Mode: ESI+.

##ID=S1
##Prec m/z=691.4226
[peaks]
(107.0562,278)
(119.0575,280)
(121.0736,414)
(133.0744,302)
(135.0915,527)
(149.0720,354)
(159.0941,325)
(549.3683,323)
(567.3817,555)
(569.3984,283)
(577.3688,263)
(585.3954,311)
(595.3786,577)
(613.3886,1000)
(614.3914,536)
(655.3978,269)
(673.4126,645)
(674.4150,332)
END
Ion formula probably C42H59O8+. Retention 6.0 min.

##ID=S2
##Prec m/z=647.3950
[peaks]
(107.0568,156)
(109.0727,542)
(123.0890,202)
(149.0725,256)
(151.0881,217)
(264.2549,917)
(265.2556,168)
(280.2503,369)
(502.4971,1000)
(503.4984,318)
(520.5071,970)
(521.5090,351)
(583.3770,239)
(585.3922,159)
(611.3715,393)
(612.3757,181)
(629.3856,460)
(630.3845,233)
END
Precursor loses 2 H2O to 611.3715, CH2O2 + H2O to 583.3770. Retention 6.0 min.

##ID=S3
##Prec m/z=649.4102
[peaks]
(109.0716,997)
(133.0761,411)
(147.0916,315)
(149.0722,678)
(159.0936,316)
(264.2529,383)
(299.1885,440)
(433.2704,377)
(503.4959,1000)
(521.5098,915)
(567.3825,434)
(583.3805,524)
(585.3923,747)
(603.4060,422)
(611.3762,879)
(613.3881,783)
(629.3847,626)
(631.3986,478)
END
Ion formula probably C40H57O7+. This scan alone may not settle the call. Some main peaks are unassigned, so the spectrum may be mixed. Retention 6.1 min.

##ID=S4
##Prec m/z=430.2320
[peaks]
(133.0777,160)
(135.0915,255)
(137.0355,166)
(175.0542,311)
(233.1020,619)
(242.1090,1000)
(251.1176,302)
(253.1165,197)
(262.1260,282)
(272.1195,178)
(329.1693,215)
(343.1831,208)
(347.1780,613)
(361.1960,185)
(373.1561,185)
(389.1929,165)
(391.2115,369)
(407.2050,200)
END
Small ions: 135.0915 C8H11N2+. Retention 6.1 min.

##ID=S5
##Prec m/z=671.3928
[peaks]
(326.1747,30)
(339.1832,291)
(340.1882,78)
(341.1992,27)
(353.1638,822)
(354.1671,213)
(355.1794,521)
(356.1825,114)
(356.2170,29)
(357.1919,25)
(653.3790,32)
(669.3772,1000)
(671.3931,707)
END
Ion formula probably C40H56NaO7+. This ion alone may not settle the call. Retention 6.1 min.

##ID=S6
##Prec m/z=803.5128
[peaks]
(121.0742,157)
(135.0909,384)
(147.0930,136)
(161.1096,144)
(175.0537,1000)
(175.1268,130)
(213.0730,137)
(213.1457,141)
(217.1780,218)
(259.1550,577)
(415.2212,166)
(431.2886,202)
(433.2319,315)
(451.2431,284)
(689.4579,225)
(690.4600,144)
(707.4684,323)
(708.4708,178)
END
Unassigned. Retention 5.9 min.

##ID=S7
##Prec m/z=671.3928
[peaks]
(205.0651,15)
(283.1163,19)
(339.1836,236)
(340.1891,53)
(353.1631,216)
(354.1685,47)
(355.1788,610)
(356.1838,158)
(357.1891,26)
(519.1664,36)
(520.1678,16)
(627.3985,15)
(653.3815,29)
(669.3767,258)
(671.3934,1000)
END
Ranked ion formulas (unconfirmed): C37H55N2O9+ (score 0.40, explains 83%). Retention 6.1 min.

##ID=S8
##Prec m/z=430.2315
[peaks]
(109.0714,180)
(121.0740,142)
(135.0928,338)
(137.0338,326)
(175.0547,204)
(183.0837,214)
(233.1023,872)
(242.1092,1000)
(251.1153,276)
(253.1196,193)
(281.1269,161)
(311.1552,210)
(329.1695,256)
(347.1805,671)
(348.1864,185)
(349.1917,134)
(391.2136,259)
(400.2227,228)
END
No confident match or formula. Retention 6.1 min.

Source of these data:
Organism: Sarcophyton glaucum
MS platform: maXis
Sample metadata: genotype: clade F; latitude and longitude as deposited: 7.54 N, 134.47 E; extract: dichloromethane-methanol (1:1); material: soft coral tissue, dried; method: C18 reverse phase, ESI positive, maXis
Title: Sarcophyton coral samples from Palau
